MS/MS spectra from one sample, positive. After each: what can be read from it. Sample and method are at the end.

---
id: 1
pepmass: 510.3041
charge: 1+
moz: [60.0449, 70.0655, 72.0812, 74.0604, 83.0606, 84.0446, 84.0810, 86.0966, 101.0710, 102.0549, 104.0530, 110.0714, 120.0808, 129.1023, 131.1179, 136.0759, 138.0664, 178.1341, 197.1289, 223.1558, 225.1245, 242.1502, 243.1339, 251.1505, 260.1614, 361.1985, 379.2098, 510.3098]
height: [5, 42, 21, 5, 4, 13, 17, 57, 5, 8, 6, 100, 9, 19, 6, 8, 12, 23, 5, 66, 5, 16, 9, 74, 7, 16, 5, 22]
assignment: ["C2H6NO+", "C4H8N+", "C4H10N+", "C3H8NO+", "C4H7N2+", "C4H6NO+", "C5H10N+", "C5H12N+", "C4H9N2O+", "C4H8NO2+", null, "C5H8N3+", "C8H10N+", null, "C6H15N2O+", "C8H10NO+", "C6H8N3O+", "C10H16N3+", "C10H17N2O2+", "C11H19N4O+", "C11H17N2O3+", "C11H20N3O3+", "C11H19N2O4+", "C12H19N4O2+", null, "C17H25N6O3+", "C17H27N6O4+", "C23H40N7O6+ precursor"]
Annotation: Likely formula C23H39N7O6 ([M+H]+, ion C23H40N7O6+). Confidence 0.75. RT = 145 s

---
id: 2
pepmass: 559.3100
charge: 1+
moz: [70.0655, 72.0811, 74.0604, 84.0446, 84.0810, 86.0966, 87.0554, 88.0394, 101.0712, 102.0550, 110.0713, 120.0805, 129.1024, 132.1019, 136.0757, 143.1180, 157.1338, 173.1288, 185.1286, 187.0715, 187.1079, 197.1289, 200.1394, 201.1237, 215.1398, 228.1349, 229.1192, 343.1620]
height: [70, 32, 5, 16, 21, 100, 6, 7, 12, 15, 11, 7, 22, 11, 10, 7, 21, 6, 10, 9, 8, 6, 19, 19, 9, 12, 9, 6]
assignment: ["C4H8N+", "C4H10N+", "C3H8NO+", "C4H6NO+", "C5H10N+", "C5H12N+", "C3H7N2O+", "C3H6NO2+", "C4H9N2O+", "C4H8NO2+", "C5H8N3+", "C8H10N+", null, "C6H14NO2+", "C8H10NO+", "C7H15N2O+", "C8H17N2O+", "C8H17N2O2+", "C9H17N2O2+", "C7H11N2O4+", "C8H15N2O3+", "C10H17N2O2+", "C9H18N3O2+", "C9H17N2O3+", "C10H19N2O3+", "C10H18N3O3+", null, "C14H23N4O6+"]
Annotation: Best ion formula, uncertain: C24H43N6O9+. Another ion of the same compound would help confirm this. Confidence 0.57. RT = 161 s

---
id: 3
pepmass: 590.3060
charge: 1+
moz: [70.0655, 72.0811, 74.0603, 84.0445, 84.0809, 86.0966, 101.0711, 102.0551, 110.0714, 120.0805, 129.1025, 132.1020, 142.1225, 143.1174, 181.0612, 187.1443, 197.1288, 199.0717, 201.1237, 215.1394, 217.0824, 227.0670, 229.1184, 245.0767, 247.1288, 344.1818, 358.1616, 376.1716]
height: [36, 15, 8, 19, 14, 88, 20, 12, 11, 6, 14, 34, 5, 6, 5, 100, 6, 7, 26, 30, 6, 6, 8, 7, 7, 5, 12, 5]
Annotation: By mass alone: 132.1020 C6H14NO2+, 120.0805 C8H10N+, 110.0714 C5H8N3+, 102.0551 C4H8NO2+, 101.0711 C4H9N2O+, 86.0966 C5H12N+, 84.0809 C5H10N+, 84.0445 C4H6NO+, 74.0603 C3H8NO+, 72.0811 C4H10N+, 70.0655 C4H8N+. Possible markers: 86.0966 (leucine or isoleucine immonium), 84.0445 (glutamate or glutamine fragment), 70.0655 (proline immonium). No formula scored well. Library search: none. RT = 157 s

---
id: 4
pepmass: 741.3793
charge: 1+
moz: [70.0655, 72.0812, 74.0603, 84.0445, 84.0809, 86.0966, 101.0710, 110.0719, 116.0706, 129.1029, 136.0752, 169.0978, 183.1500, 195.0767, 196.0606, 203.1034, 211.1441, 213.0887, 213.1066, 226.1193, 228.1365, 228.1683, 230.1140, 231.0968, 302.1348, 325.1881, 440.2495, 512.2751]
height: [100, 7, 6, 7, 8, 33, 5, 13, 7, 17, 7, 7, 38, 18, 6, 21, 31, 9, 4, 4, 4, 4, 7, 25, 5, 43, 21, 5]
assignment: ["C4H8N+", "C4H10N+", "C3H8NO+", "C4H6NO+", "C5H10N+", "C5H12N+", "C4H9N2O+", "C5H8N3+", "C5H10NO2+", null, "C8H10NO+", "C8H13N2O2+", "C10H19N2O+", "C9H11N2O3+", "C9H10NO4+", null, "C11H19N2O2+", "C10H9N6+", null, "C10H16N3O3+", null, null, "C9H16N3O4+", "C7H13N5O4+•", "C12H20N3O6+", null, null, "C28H38N3O6+"]
Annotation: Best ion formula, uncertain: C32H53N8O12+. Confidence 0.71. RT = 144 s.
Candidates for C32H52N8O12 [M+H]+, with the chance of each: CC(C)CC(NC(=O)C1CCCN1C(=O)C(C)NC(=O)C(CCC(=O)O)NC(=O)C(N)C(C)O)C(=O)NC(CC(N)=O)C(=O)N1CCCC1C(=O)O (in silico) (12%); something else (88%)

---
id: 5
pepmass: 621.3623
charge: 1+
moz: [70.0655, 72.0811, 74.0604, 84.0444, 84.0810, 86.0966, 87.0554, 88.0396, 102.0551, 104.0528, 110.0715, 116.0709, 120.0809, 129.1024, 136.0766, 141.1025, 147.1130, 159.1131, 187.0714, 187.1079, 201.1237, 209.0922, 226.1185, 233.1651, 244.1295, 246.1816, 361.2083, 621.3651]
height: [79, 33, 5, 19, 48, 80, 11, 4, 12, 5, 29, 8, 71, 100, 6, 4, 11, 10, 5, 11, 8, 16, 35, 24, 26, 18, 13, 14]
assignment: ["C4H8N+", "C4H10N+", "C3H8NO+", "C4H6NO+", "C5H10N+", "C5H12N+", "C3H7N2O+", "C3H6NO2+", "C4H8NO2+", null, "C5H8N3+", "C5H10NO2+", "C8H10N+", null, "C8H10NO+", "C7H13N2O+", "C6H15N2O2+", "C7H15N2O2+", "C7H11N2O4+", "C8H15N2O3+", "C9H17N2O3+", "C10H13N2O3+", "C10H16N3O3+", "C14H21N2O+", "C10H18N3O4+", "C11H24N3O3+", "C15H29N4O6+", "C30H49N6O8+ precursor"]
Annotation: Likely formula C30H48N6O8 ([M+H]+, ion C30H49N6O8+). Confidence 0.89. RT = 144 s

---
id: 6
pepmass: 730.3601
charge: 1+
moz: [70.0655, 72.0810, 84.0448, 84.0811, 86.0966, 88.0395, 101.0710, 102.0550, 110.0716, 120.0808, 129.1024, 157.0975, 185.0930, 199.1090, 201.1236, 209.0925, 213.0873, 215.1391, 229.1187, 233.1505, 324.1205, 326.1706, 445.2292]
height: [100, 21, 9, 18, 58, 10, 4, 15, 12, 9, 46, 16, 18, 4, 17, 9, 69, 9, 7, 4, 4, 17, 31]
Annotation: By mass alone: 157.0975 C7H13N2O2+, 120.0808 C8H10N+, 110.0716 C5H8N3+, 102.0550 C4H8NO2+, 88.0395 C3H6NO2+, 86.0966 C5H12N+, 84.0811 C5H10N+, 84.0448 C4H6NO+, 72.0810 C4H10N+, 70.0655 C4H8N+. Possible markers: 86.0966 (leucine or isoleucine immonium), 84.0811 (lysine or pipecolate immonium), 70.0655 (proline immonium). Formula candidates: C30H56N3O17+ 0.09. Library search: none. RT = 151 s

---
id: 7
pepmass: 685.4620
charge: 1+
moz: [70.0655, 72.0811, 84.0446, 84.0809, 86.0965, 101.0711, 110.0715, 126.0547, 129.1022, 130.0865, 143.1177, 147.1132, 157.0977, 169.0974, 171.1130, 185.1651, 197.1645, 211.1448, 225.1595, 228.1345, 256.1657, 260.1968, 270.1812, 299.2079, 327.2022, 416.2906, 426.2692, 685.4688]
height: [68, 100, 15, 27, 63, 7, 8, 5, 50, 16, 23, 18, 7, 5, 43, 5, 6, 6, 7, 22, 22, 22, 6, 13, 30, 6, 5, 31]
assignment: ["C4H8N+", "C4H10N+", "C4H6NO+", "C5H10N+", "C5H12N+", "C4H9N2O+", "C5H8N3+", "C6H8NO2+", null, "C6H12NO2+", "C7H15N2O+", "C6H15N2O2+", "C7H13N2O2+", "C8H13N2O2+", "C8H15N2O2+", "C10H21N2O+", "C11H21N2O+", "C11H19N2O2+", "C12H21N2O2+", "C10H18N3O3+", "C12H22N3O3+", "C12H26N3O3+", "C13H24N3O3+", "C14H27N4O3+", null, "C24H38N3O3+", null, "C32H61N8O8+ precursor"]
Annotation: Likely formula C32H60N8O8 ([M+H]+, ion C32H61N8O8+). Confidence 0.82. RT = 145 s

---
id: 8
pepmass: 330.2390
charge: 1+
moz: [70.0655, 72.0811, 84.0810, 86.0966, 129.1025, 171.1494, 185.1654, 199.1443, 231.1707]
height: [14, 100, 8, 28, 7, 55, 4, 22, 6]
assignment: ["C4H8N+", "C4H10N+", "C5H10N+", "C5H12N+", null, "C9H19N2O+", "C10H21N2O+", "C10H19N2O2+", "C11H23N2O3+ (loss of C5H9NO)"]
Annotation: Likely formula C16H31N3O4 ([M+H]+, ion C16H32N3O4+). Confidence 0.98. RT = 146 s.
Candidates for C16H31N3O4 [M+H]+, with the chance of each: Val-Val-Leu, CC(C)CC(NC(=O)C(NC(=O)C(N)C(C)C)C(C)C)C(=O)O (29%); Val-Val-Ile, CCC(C)C(NC(=O)C(NC(=O)C(N)C(C)C)C(C)C)C(=O)O (18%); something else (53%)

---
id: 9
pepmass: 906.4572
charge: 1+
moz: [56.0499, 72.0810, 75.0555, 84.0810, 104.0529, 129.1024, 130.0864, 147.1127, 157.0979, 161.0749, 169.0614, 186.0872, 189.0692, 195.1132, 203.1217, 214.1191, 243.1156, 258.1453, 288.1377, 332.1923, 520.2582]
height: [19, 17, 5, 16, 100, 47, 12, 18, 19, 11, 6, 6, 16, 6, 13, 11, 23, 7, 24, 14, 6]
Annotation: By mass alone: 169.0614 C7H9N2O3+, 147.1127 C6H15N2O2+, 130.0864 C6H12NO2+, 84.0810 C5H10N+, 72.0810 C4H10N+, 56.0499 C3H6N+. Possible markers: 84.0810 (lysine or pipecolate immonium). No formula scored well. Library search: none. RT = 142 s

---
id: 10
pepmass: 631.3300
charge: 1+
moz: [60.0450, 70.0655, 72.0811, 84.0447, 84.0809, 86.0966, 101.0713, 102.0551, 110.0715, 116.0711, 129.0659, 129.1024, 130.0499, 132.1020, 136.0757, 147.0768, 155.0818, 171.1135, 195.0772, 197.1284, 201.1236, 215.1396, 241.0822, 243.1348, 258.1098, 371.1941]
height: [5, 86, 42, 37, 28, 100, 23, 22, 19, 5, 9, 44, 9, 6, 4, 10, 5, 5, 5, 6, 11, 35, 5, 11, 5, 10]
assignment: ["C2H6NO+", "C4H8N+", "C4H10N+", "C4H6NO+", "C5H10N+", "C5H12N+", "C4H9N2O+", "C4H8NO2+", "C5H8N3+", "C5H10NO2+", "C5H9N2O2+", null, "C5H8NO3+", "C6H14NO2+", "C8H10NO+", "C5H11N2O3+", "C7H11N2O2+", "C8H15N2O2+", "C9H11N2O3+", "C10H17N2O2+", "C9H17N2O3+", "C10H19N2O3+", "C10H13N2O5+", null, "C10H16N3O5+", "C16H27N4O6+"]
Annotation: Likely formula C27H46N6O11 ([M+H]+, ion C27H47N6O11+). This scan alone may not settle the call. Confidence 0.88. RT = 141 s

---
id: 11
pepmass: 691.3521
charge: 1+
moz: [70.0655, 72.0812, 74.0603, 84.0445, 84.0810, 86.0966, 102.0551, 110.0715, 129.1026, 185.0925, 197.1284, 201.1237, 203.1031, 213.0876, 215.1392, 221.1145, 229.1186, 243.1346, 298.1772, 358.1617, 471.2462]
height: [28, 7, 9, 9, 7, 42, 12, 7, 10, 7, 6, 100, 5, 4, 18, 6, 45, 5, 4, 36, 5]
assignment: ["C4H8N+", "C4H10N+", "C3H8NO+", "C4H6NO+", "C5H10N+", "C5H12N+", "C4H8NO2+", "C5H8N3+", null, "C8H13N2O3+", "C10H17N2O2+", "C9H17N2O3+", "C8H15N2O4+", "C9H13N2O4+", "C10H19N2O3+", null, "C10H17N2O4+", null, "C14H24N3O4+", "C15H24N3O7+", null]
Annotation: Likely formula C29H50N6O13 ([M+H]+, ion C29H51N6O13+). Confidence 0.82. RT = 158 s

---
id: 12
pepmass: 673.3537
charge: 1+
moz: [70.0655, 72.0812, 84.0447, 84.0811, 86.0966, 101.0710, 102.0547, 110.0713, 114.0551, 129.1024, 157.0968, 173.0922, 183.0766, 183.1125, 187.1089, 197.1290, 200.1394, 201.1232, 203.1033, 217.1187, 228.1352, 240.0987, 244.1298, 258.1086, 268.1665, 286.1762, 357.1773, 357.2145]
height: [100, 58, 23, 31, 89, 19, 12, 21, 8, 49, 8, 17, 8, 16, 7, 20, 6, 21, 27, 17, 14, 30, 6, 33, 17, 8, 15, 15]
assignment: ["C4H8N+", "C4H10N+", "C4H6NO+", "C5H10N+", "C5H12N+", "C4H9N2O+", "C4H8NO2+", "C5H8N3+", "C5H8NO2+", null, "C7H13N2O2+", "C7H13N2O3+", "C8H11N2O3+", "C9H15N2O2+", "C8H15N2O3+", "C10H17N2O2+", "C9H18N3O2+", "C9H17N2O3+", null, "C9H17N2O4+", "C10H18N3O3+", null, null, "C10H16N3O5+", "C13H22N3O3+", "C13H24N3O4+", null, null]
Annotation: Best ion formula, uncertain: C28H49N8O11+. This scan alone may not settle the call. Confidence 0.61. RT = 148 s

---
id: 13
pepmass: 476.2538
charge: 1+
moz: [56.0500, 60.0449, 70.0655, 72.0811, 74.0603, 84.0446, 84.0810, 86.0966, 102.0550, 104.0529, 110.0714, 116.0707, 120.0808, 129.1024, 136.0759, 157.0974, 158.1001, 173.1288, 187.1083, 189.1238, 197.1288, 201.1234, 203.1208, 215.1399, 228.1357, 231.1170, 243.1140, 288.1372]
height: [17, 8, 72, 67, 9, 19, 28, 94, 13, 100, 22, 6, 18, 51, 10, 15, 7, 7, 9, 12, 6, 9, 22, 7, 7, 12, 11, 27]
assignment: ["C3H6N+", "C2H6NO+", "C4H8N+", "C4H10N+", "C3H8NO+", "C4H6NO+", "C5H10N+", "C5H12N+", "C4H8NO2+", "C4H10NS+", "C5H8N3+", "C5H10NO2+", "C8H10N+", null, "C8H10NO+", "C7H13N2O2+", null, "C8H17N2O2+", "C8H15N2O3+", "C8H17N2O3+", "C10H17N2O2+", "C9H17N2O3+", "C9H19N2OS+", "C10H19N2O3+", null, null, "C14H15N2O2+", "C12H22N3O3S+"]
Annotation: Best ion formula, uncertain: C20H38N5O6S+. Confidence 0.55. RT = 154 s

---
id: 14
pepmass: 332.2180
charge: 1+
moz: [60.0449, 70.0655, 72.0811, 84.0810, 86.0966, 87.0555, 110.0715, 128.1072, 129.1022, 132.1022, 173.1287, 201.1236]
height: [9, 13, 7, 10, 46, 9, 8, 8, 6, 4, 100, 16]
assignment: ["C2H6NO+", "C4H8N+", "C4H10N+", "C5H10N+", "C5H12N+", "C3H7N2O+", "C5H8N3+", "C7H14NO+", null, "C6H14NO2+", "C8H17N2O2+", "C9H17N2O3+"]
Annotation: [M+H]+ of C15H29N3O5; a weak lead is Ser-Ile-Leu, CCC(C)C(NC(=O)C(N)CO)C(=O)NC(CC(C)C)C(=O)O or something close to it. Likely class: Carboxylic acids and derivatives. Confidence 0.51. RT = 151 s.
Candidates for C15H29N3O5 [M+H]+, with the chance of each: Ser-Ile-Ile, CCC(C)C(NC(=O)C(NC(=O)C(N)CO)C(C)CC)C(=O)O (16%); Ser-Ile-Leu, CCC(C)C(NC(=O)C(N)CO)C(=O)NC(CC(C)C)C(=O)O (10%); Ser-Leu-Leu, CC(C)CC(NC(=O)C(CC(C)C)NC(=O)C(N)CO)C(=O)O (4%); Ser-Leu-Ile, CCC(C)C(NC(=O)C(CC(C)C)NC(=O)C(N)CO)C(=O)O (4%); something else (66%)

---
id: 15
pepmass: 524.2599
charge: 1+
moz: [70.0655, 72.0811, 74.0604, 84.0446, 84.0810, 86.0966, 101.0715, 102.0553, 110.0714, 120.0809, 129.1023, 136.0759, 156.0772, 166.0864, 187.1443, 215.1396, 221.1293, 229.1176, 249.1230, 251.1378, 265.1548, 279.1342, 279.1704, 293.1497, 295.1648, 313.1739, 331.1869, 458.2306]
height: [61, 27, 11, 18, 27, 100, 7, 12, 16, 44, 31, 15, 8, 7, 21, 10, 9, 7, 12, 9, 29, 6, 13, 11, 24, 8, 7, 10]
assignment: ["C4H8N+", "C4H10N+", "C3H8NO+", "C4H6NO+", "C5H10N+", "C5H12N+", "C4H9N2O+", "C4H8NO2+", "C5H8N3+", "C8H10N+", null, "C8H10NO+", "C6H10N3O2+", "C9H12NO2+", "C9H19N2O2+", "C10H19N2O3+", "C12H17N2O2+", null, "C13H17N2O3+", null, "C14H21N2O3+", "C14H19N2O4+", "C15H23N2O3+", "C15H21N2O4+", "C15H23N2O4+", null, "C15H27N2O6+", "C24H32N3O6+ (loss of CH6O3)"]
Annotation: Best ion formula, uncertain: C25H38N3O9+. Another ion of the same compound would help confirm this. Confidence 0.85. RT = 160 s

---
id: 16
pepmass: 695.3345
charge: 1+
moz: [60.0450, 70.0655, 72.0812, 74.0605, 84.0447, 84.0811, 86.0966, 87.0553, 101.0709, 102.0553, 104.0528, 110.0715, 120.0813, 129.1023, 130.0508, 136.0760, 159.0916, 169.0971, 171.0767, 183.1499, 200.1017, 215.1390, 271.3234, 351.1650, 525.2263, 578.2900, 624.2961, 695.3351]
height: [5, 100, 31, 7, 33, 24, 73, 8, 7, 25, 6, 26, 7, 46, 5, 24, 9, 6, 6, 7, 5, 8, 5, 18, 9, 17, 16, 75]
assignment: ["C2H6NO+", "C4H8N+", "C4H10N+", "C3H8NO+", "C4H6NO+", "C5H10N+", "C5H12N+", "C3H7N2O+", "C4H9N2O+", "C4H8NO2+", null, "C5H8N3+", "C8H10N+", null, "C5H8NO3+", "C8H10NO+", "C10H11N2+", "C8H13N2O2+", "C7H11N2O3+", "C10H19N2O+", null, "C10H19N2O3+", null, null, null, "C24H41N7NaO8+", "C25H43N7NaO10+ (loss of C3H5NO)", "C28H48N8NaO11+ precursor"]
Annotation: Best ion formula, uncertain: C28H48N8NaO11+. Another ion of the same compound would help confirm this. Confidence 0.62. RT = 147 s

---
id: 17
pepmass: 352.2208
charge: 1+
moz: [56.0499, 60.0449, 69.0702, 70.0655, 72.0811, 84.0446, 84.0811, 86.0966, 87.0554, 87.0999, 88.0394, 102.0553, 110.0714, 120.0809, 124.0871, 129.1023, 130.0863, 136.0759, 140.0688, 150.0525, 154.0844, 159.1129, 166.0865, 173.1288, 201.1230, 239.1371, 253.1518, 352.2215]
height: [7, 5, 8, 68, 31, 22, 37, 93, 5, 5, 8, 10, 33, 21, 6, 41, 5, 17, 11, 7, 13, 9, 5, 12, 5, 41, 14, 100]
assignment: ["C3H6N+", "C2H6NO+", "C5H9+", "C4H8N+", "C4H10N+", "C4H6NO+", "C5H10N+", "C5H12N+", "C3H7N2O+", null, "C3H6NO2+", "C4H8NO2+", "C5H8N3+", "C8H10N+", "C6H10N3+", null, "C6H12NO2+", "C8H10NO+", "C5H11NNaO2+", "C6H9NNaO2+", "C6H13NNaO2+", "C7H15N2O2+", "C9H12NO2+", "C8H17N2O2+", "C9H17N2O3+", "C10H20N2NaO3+", "C11H22N2NaO3+ (loss of C5H9NO)", "C16H31N3NaO4+ precursor"]
Annotation: Likely formula C16H31N3O4 ([M+Na]+, ion C16H31N3NaO4+). Confidence 0.74. RT = 147 s.
Candidates for C16H31N3O4 [M+Na]+, with the chance of each: Val-Val-Ile, CCC(C)C(NC(=O)C(NC(=O)C(N)C(C)C)C(C)C)C(=O)O (10%); Val-Val-Leu, CC(C)CC(NC(=O)C(NC(=O)C(N)C(C)C)C(C)C)C(=O)O (3%); something else (87%)

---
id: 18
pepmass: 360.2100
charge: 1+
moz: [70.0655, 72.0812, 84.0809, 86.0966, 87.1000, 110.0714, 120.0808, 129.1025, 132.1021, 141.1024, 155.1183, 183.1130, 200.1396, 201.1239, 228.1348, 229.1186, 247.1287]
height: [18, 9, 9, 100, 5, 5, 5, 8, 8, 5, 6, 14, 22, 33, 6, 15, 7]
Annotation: By mass alone: 155.1183 C8H15N2O+, 132.1021 C6H14NO2+, 86.0966 C5H12N+, 84.0809 C5H10N+, 72.0812 C4H10N+, 70.0655 C4H8N+. Possible markers: 86.0966 (leucine or isoleucine immonium), 70.0655 (proline immonium). No formula scored well. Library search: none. RT = 157 s

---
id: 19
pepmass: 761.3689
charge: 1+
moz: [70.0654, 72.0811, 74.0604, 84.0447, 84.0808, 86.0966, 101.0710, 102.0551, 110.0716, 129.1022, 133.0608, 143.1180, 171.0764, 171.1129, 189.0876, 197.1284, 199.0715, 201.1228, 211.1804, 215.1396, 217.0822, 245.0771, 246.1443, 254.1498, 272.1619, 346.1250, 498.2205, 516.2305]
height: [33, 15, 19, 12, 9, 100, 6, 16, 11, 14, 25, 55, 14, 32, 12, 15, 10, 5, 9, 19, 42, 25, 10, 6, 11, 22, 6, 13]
assignment: ["C4H8N+", "C4H10N+", "C3H8NO+", "C4H6NO+", "C5H10N+", "C5H12N+", "C4H9N2O+", "C4H8NO2+", "C5H8N3+", null, "C4H9N2O3+", "C7H15N2O+", "C7H11N2O3+", "C8H15N2O2+", "C7H13N2O4+", "C10H17N2O2+", "C8H11N2O4+", "C9H17N2O3+", "C12H23N2O+", "C10H19N2O3+", "C8H13N2O5+", "C9H13N2O6+", "C10H20N3O4+", "C12H20N3O3+", null, null, null, null]
Annotation: Likely formula C31H52N8O14 ([M+H]+, ion C31H53N8O14+). Confidence 0.88. RT = 150 s

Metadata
Organism or sample type: Mus musculus
Instrument: Q Exactive
Method: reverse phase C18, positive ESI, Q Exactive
Material: jejunum
Extract: methanol-water (1:1)
Project: ABX 3D Mouse Plates 1-16
Repository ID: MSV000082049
